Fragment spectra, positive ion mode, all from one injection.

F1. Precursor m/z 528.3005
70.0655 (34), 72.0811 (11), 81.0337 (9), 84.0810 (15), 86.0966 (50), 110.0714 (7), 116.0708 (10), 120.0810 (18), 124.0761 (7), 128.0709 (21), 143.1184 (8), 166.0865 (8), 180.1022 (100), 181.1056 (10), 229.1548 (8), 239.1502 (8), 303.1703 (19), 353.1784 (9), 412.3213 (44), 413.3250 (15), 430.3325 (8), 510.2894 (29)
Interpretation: Likely formula C27H45NO7S ([M+H]+, ion C27H46NO7S+). Likely class: Steroids and steroid derivatives. This scan alone may not settle the call. Confidence 0.84. Retention 3.0 min.
Assigned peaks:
- 510.2894 = C27H44NO6S+ (loss of H2O)
- 430.3325 = C27H44NO3+ (loss of H2O4S)
- 353.1784 = C19H29O4S+ (loss of C8H17NO3)
- 239.1502 = C10H23O6+
- 180.1022 = C10H14NO2+
- 166.0865 = C9H12NO2+
- 128.0709 = C6H10NO2+
- 124.0761 = C7H10NO+
- 120.0810 = C8H10N+
- 116.0708 = C5H10NO2+
- 86.0966 = C5H12N+
- 84.0810 = C5H10N+
- 81.0337 = C5H5O+
- 72.0811 = C4H10N+
- 70.0655 = C4H8N+

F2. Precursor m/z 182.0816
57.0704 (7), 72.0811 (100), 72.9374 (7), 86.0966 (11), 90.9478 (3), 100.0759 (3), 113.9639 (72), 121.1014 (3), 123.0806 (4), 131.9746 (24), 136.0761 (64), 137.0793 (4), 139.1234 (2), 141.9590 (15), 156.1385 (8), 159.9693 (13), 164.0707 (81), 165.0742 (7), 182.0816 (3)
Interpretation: Composition C9H12NO3+; not identified further. Retention 3.1 min.

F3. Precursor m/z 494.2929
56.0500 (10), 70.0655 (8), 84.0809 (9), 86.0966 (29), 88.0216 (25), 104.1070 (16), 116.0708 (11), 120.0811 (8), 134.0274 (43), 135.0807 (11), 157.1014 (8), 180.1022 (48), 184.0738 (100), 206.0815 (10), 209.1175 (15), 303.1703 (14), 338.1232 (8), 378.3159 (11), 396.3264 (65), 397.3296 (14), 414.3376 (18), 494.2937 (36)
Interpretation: Tentative formulas, best first: C27H44NO5S+, score 0.33. Neutral losses: SO3 to 414.3376. Low-mass fragments fit 157.1014 C12H13+, 135.0807 C9H11O+, 120.0811 C8H10N+, 116.0708 C5H10NO2+, 104.1070 C5H14NO+, 86.0966 C5H12N+, 84.0809 C5H10N+, 70.0655 C4H8N+, 56.0500 C3H6N+. Commonly read as 104.1070 (choline), though other structures fit. Retention 3.3 min.

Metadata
Species: Homo sapiens
Mass spectrometer: Q Exactive
Study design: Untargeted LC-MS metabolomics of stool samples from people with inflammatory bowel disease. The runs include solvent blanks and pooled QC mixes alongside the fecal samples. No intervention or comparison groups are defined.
Preparation in this study: Fecal samples analysed by untargeted LC-MS on a Q Exactive.
Clinical group: inflammatory bowel disease
Material: feces
Dataset: IBD Stool Samples Metabolomics
